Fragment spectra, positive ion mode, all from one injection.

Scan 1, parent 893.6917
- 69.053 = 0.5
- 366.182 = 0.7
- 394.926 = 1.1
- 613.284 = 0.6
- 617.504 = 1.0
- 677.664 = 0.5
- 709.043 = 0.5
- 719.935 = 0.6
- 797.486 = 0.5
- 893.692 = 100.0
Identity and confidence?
Best ion formula, uncertain: C55H98KO6+. This ion alone may not settle the call. tR 13.7 min. CE 10.

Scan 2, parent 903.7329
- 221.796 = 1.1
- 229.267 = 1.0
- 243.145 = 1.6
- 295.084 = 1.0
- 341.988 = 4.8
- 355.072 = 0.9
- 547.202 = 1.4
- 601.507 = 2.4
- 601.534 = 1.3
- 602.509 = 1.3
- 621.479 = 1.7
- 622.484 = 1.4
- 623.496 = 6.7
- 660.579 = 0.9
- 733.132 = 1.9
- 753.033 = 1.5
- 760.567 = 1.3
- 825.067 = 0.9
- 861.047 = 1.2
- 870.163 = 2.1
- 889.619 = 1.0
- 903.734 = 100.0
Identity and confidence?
The ion is C57H100NaO6+. This scan alone may not settle the call. tR 13.7 min. CE 10.

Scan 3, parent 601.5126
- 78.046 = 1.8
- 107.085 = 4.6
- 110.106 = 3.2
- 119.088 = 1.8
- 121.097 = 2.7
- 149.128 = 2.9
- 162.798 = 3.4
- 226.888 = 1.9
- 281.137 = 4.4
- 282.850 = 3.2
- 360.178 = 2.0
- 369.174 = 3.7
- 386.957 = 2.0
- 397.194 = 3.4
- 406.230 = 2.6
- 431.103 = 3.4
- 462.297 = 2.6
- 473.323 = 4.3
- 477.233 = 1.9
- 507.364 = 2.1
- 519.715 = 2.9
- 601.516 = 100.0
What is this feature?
Best ion formula, uncertain: C39H69O4+. This scan alone may not settle the call. tR 13.7 min. CE 10.

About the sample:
Mass spectrometer: Waters SYNAPT G2-S
